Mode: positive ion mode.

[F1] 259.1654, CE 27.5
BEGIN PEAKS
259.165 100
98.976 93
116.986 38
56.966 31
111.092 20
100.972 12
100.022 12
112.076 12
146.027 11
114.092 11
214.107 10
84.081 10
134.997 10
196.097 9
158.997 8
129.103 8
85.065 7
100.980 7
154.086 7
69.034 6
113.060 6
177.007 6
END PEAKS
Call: Best ion formula, uncertain: C12H23N2O4+. This spectrum alone may not be enough to confirm it. Some main peaks are unassigned, so the spectrum may be mixed.

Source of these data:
Organism listed for the study: Amorpha fruticosa
Mass spectrometer: Q Exactive
Project: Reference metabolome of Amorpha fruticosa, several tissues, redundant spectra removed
